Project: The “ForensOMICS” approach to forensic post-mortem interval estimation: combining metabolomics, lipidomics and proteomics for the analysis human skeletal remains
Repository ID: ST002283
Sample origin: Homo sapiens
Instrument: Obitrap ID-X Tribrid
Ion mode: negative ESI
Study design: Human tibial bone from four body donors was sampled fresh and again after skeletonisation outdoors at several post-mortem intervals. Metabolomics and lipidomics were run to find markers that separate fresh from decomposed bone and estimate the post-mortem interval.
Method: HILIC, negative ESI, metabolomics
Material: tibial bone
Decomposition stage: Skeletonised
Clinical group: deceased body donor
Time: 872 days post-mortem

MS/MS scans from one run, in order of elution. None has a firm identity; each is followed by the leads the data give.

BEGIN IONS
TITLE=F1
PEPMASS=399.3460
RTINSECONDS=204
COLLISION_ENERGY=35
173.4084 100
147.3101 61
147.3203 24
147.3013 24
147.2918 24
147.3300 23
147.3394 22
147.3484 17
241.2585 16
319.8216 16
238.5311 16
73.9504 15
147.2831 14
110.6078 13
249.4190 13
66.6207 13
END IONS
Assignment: The ion is C24H47O4-. A better scan would help confirm this. Much of the strong signal is not assigned to this ion.

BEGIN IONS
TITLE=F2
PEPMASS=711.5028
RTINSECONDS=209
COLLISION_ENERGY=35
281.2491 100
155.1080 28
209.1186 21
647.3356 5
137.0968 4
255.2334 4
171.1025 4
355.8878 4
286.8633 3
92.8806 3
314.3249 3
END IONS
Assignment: Ion formula probably C40H71O10-.
Fragment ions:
  281.2491 = C18H33O2-
  255.2334 = C16H31O2-
  209.1186 = C12H17O3-
  155.1080 = C9H15O2-
  137.0968 = C9H13O-

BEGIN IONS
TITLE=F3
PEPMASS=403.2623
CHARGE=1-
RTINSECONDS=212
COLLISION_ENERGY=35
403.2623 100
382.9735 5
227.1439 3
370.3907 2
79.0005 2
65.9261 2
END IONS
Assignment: The ion is C28H35O2-. A better scan would help confirm this.

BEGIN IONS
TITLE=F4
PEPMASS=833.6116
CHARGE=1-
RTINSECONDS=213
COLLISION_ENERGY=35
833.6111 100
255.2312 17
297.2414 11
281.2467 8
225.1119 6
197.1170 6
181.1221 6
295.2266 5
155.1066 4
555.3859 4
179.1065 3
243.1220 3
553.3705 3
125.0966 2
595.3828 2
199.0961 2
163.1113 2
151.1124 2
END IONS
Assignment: Ion formula probably C49H85O10-.
Fragment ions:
  833.6111 = C49H85O10- (precursor)
  595.3828 = C33H55O9-
  555.3859 = C31H55O8-
  553.3705 = C31H53O8-
  297.2414 = C18H33O3-
  295.2266 = C18H31O3-
  281.2467 = C18H33O2-
  255.2312 = C16H31O2-
  243.1220 = C12H19O5-
  225.1119 = C12H17O4-
  199.0961 = C10H15O4-
  197.1170 = C11H17O3-
  181.1221 = C11H17O2-
  179.1065 = C11H15O2-
  163.1113 = C11H15O-
  155.1066 = C9H15O2-
  151.1124 = C10H15O-
  125.0966 = C8H13O-

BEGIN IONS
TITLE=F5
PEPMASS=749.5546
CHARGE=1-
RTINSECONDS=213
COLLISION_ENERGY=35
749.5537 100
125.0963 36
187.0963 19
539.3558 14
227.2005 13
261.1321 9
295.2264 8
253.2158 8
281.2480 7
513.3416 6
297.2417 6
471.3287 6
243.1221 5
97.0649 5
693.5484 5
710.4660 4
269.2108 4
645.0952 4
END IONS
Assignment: Tentative formulas, best first: C44H77O9- (81% of fragment height). If right, neutral C44H78O9, [M-H]-. Assuming C44H77O9-: peaks explained: 539.3558 C30H51O8-, 513.3416 C28H49O8-, 471.3287 C26H47O7-, 297.2417 C18H33O3-, 295.2264 C18H31O3-, 281.2480 C18H33O2-, 269.2108 C16H29O3-, 261.1321 C12H21O6-, 253.2158 C16H29O2-, 243.1221 C12H19O5-, 227.2005 C14H27O2-, 187.0963 C9H15O4-, 125.0963 C8H13O-, 97.0649 C6H9O-.

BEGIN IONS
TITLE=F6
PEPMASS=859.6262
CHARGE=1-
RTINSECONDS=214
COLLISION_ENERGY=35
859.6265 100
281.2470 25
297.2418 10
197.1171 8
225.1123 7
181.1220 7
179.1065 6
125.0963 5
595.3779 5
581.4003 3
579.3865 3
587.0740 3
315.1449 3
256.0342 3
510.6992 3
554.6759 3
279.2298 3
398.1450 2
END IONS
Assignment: Ion formula probably C51H87O10-.
Fragment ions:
  859.6265 = C51H87O10- (precursor)
  595.3779 = C33H55O9-
  581.4003 = C33H57O8-
  579.3865 = C33H55O8-
  315.1449 = C15H23O7-
  297.2418 = C18H33O3-
  281.2470 = C18H33O2-
  279.2298 = C18H31O2-
  225.1123 = C12H17O4-
  197.1171 = C11H17O3-
  181.1220 = C11H17O2-
  179.1065 = C11H15O2-
  125.0963 = C8H13O-

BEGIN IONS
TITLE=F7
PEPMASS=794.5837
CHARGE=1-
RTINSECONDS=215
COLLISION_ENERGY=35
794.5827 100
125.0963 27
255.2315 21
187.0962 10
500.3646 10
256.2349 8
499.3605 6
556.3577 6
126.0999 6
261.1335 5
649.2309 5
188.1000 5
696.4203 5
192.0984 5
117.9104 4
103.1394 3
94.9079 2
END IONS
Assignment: Ion C46H81O10-, likely [M-H]- of C46H82O10; structure open. The selected precursor is its M+1 isotope peak. Confidence 0.73.

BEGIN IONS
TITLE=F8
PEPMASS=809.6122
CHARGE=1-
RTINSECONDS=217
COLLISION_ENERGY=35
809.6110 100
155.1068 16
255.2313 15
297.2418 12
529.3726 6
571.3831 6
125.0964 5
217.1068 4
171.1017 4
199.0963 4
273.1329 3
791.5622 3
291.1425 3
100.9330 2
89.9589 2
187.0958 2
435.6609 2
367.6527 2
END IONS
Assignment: Ion formula probably C47H85O10-. Confidence 0.85.
Fragment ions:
  809.6110 = C47H85O10- (precursor)
  571.3831 = C31H55O9-
  529.3726 = C29H53O8-
  297.2418 = C18H33O3-
  291.1425 = C13H23O7-
  273.1329 = C13H21O6-
  255.2313 = C16H31O2-
  217.1068 = C10H17O5-
  199.0963 = C10H15O4-
  187.0958 = C9H15O4-
  171.1017 = C9H15O3-
  155.1068 = C9H15O2-
  125.0964 = C8H13O-

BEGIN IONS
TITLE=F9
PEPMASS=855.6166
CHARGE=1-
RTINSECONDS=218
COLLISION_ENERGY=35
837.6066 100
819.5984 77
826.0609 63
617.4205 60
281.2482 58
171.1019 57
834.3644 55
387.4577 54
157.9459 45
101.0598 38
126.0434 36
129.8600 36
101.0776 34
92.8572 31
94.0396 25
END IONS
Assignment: Ion formula probably C48H87O12-. Another ion of the same compound would help confirm this. Confidence 0.84.
Fragment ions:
  837.6066 = C48H85O11- loss of H2O
  819.5984 = C48H83O10- loss of 2 H2O
  617.4205 = C33H61O10-
  281.2482 = C18H33O2-
  171.1019 = C9H15O3-
  101.0598 = C5H9O2-

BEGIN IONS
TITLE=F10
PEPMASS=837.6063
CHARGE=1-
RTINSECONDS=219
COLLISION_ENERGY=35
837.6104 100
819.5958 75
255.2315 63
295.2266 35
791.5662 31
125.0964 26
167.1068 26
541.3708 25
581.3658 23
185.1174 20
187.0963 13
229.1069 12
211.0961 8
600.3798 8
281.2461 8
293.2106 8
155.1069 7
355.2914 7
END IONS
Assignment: Ion formula probably C48H85O11-. Another ion of the same compound would help confirm this. Confidence 0.73.
Fragment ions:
  837.6104 = C48H85O11- (precursor)
  819.5958 = C48H83O10- loss of H2O
  791.5662 = C46H79O10- loss of C2H6O
  581.3658 = C32H53O9-
  541.3708 = C30H53O8-
  295.2266 = C18H31O3-
  293.2106 = C18H29O3-
  281.2461 = C18H33O2-
  255.2315 = C16H31O2-
  229.1069 = C11H17O5-
  211.0961 = C11H15O4-
  187.0963 = C9H15O4-
  185.1174 = C10H17O3-
  167.1068 = C10H15O2-
  155.1069 = C9H15O2-
  125.0964 = C8H13O-

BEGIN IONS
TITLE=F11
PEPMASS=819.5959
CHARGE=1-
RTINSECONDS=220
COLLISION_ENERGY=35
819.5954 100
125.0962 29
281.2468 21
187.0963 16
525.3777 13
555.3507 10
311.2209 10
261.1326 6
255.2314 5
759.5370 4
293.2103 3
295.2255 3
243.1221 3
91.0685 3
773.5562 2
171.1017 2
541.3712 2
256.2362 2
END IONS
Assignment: Ion formula probably C48H83O10-.
Fragment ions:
  819.5954 = C48H83O10- (precursor)
  773.5562 = C46H77O9- loss of C2H6O
  759.5370 = C45H75O9- loss of C3H8O
  555.3507 = C30H51O9-
  541.3712 = C30H53O8-
  525.3777 = C30H53O7-
  311.2209 = C18H31O4-
  295.2255 = C18H31O3-
  293.2103 = C18H29O3-
  281.2468 = C18H33O2-
  261.1326 = C12H21O6-
  255.2314 = C16H31O2-
  243.1221 = C12H19O5-
  187.0963 = C9H15O4-
  171.1017 = C9H15O3-
  125.0962 = C8H13O-

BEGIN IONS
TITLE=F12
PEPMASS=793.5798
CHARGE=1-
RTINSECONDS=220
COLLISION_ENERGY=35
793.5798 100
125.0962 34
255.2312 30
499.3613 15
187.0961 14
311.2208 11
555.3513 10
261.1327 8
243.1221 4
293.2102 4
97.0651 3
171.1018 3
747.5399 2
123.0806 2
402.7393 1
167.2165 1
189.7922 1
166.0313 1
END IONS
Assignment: Ion formula probably C46H81O10-.
Fragment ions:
  793.5798 = C46H81O10- (precursor)
  747.5399 = C44H75O9- loss of C2H6O
  555.3513 = C30H51O9-
  499.3613 = C28H51O7-
  311.2208 = C18H31O4-
  293.2102 = C18H29O3-
  261.1327 = C12H21O6-
  255.2312 = C16H31O2-
  243.1221 = C12H19O5-
  187.0961 = C9H15O4-
  171.1018 = C9H15O3-
  125.0962 = C8H13O-
  123.0806 = C8H11O-
  97.0651 = C6H9O-

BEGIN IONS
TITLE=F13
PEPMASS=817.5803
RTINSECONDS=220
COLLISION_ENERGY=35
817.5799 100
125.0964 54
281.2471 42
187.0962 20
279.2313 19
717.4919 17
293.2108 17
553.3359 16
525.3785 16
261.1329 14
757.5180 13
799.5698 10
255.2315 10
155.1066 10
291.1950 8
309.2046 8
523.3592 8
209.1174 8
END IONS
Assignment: Ion formula probably C48H81O10-.
Fragment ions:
  817.5799 = C48H81O10- (precursor)
  799.5698 = C48H79O9- loss of H2O
  757.5180 = C45H73O9- loss of C3H8O
  717.4919 = C42H69O9-
  553.3359 = C30H49O9-
  525.3785 = C30H53O7-
  523.3592 = C30H51O7-
  309.2046 = C18H29O4-
  293.2108 = C18H29O3-
  291.1950 = C18H27O3-
  281.2471 = C18H33O2-
  279.2313 = C18H31O2-
  261.1329 = C12H21O6-
  255.2315 = C16H31O2-
  209.1174 = C12H17O3-
  187.0962 = C9H15O4-
  155.1066 = C9H15O2-
  125.0964 = C8H13O-

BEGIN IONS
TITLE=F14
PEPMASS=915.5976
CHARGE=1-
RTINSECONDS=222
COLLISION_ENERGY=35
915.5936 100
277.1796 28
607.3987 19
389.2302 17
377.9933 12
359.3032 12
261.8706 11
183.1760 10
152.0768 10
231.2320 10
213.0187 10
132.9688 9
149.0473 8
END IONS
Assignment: Ion formula probably C56H83O10-. Another ion of the same compound would help confirm this. Confidence 0.72.
Fragment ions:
  915.5936 = C56H83O10- (precursor)
  607.3987 = C38H55O6-
  389.2302 = C23H33O5-
  277.1796 = C17H25O3-
  231.2320 = C14H31O2-
  183.1760 = C12H23O-

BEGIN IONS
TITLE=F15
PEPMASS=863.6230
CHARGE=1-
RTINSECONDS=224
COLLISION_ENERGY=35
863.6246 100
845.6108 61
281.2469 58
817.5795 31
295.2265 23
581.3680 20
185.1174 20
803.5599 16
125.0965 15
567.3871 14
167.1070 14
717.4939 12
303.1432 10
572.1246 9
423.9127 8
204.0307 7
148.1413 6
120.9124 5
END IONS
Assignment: Losses from the precursor: H2O to 845.6108, C2H6O to 817.5795.

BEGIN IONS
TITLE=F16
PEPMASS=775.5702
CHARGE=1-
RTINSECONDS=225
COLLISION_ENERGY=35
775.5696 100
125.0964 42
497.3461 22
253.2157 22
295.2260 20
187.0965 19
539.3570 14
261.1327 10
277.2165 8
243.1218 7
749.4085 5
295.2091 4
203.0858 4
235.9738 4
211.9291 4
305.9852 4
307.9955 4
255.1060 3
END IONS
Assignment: Ion formula probably C46H79O9-.
Fragment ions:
  775.5696 = C46H79O9- (precursor)
  539.3570 = C30H51O8-
  497.3461 = C28H49O7-
  295.2260 = C18H31O3-
  295.2091 = C14H31O6-
  277.2165 = C18H29O2-
  261.1327 = C12H21O6-
  255.1060 = C9H19O8-
  253.2157 = C16H29O2-
  243.1218 = C12H19O5-
  203.0858 = C16H11-
  187.0965 = C9H15O4-
  125.0964 = C8H13O-

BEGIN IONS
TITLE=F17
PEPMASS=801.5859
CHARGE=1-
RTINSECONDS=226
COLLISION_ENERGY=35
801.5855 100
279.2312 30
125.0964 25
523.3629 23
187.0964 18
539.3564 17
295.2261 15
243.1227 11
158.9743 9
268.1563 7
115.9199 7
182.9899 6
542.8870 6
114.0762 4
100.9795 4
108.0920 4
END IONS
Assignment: Ion formula probably C48H81O9-.
Fragment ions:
  801.5855 = C48H81O9- (precursor)
  539.3564 = C30H51O8-
  523.3629 = C30H51O7-
  295.2261 = C18H31O3-
  279.2312 = C18H31O2-
  243.1227 = C12H19O5-
  187.0964 = C9H15O4-
  125.0964 = C8H13O-

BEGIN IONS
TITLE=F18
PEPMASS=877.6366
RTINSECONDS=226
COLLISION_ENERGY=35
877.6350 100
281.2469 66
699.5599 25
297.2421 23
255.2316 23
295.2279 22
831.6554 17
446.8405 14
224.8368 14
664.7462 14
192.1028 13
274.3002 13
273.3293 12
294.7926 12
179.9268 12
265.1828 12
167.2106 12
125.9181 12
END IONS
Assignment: Ion formula probably C51H89O11-. Another ion of the same compound would help confirm this.

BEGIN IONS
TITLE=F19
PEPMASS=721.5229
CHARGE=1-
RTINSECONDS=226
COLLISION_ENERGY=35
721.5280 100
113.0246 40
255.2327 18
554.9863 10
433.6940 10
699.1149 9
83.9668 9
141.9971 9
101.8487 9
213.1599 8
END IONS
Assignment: Ion formula probably C42H73O9-. A better scan would help confirm this.

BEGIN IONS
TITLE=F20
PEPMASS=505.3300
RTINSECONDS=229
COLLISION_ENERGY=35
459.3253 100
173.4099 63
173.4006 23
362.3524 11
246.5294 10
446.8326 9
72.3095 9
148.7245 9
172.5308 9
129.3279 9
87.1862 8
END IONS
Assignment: Ion formula probably C33H45O4-. A better scan would help confirm this. Confidence 0.71.
Fragment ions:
  459.3253 = C32H43O2- loss of CH2O2

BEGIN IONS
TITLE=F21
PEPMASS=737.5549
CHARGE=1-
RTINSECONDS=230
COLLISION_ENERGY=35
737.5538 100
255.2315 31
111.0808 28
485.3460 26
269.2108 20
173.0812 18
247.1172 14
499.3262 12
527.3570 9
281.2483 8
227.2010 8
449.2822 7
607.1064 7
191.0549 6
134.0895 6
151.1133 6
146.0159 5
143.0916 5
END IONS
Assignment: Ion formula probably C43H77O9-.
Fragment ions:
  737.5538 = C43H77O9- (precursor)
  527.3570 = C29H51O8-
  499.3262 = C27H47O8-
  485.3460 = C27H49O7-
  281.2483 = C18H33O2-
  269.2108 = C16H29O3-
  255.2315 = C16H31O2-
  247.1172 = C11H19O6-
  227.2010 = C14H27O2-
  191.0549 = C7H11O6-
  173.0812 = C8H13O4-
  151.1133 = C10H15O-
  111.0808 = C7H11O-

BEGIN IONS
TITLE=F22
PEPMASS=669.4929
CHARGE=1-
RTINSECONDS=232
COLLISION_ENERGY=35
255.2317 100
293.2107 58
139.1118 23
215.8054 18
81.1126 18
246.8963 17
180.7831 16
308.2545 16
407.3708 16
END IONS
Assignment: Ion formula probably C38H69O9-.
Fragment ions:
  293.2107 = C18H29O3-
  255.2317 = C16H31O2-
  139.1118 = C9H15O-

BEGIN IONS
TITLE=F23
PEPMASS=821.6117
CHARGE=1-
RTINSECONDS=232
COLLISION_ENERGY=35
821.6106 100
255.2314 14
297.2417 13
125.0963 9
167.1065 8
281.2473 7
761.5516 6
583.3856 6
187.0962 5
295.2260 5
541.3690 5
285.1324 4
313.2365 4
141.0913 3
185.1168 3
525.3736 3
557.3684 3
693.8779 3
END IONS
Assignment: Ion C48H85O10-, likely [M-H]- of C48H86O10; structure open. Confidence 0.89.
Fragment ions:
  821.6106 = C48H85O10- (precursor)
  761.5516 = C45H77O9- loss of C3H8O
  583.3856 = C32H55O9-
  557.3684 = C30H53O9-
  541.3690 = C30H53O8-
  525.3736 = C30H53O7-
  313.2365 = C18H33O4-
  297.2417 = C18H33O3-
  295.2260 = C18H31O3-
  285.1324 = C14H21O6-
  281.2473 = C18H33O2-
  255.2314 = C16H31O2-
  187.0962 = C9H15O4-
  185.1168 = C10H17O3-
  167.1065 = C10H15O2-
  141.0913 = C8H13O2-
  125.0963 = C8H13O-

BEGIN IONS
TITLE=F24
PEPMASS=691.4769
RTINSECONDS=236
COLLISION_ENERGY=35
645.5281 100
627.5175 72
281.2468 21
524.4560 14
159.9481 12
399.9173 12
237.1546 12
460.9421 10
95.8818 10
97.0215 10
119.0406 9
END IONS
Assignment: Ion formula probably C38H68NaO9-. Another ion of the same compound would help confirm this. Much of the strong signal is not assigned to this ion.

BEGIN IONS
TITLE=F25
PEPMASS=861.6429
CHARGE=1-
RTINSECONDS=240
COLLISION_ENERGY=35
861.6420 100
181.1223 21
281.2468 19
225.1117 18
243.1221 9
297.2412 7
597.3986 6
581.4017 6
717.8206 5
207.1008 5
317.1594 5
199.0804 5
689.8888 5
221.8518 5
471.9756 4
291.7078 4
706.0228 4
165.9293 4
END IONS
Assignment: Ion formula probably C51H89O10-.
Fragment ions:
  861.6420 = C51H89O10- (precursor)
  597.3986 = C33H57O9-
  581.4017 = C33H57O8-
  317.1594 = C15H25O7-
  297.2412 = C18H33O3-
  281.2468 = C18H33O2-
  243.1221 = C12H19O5-
  225.1117 = C12H17O4-
  207.1008 = C12H15O3-
  199.0804 = C6H15O7-
  181.1223 = C11H17O2-
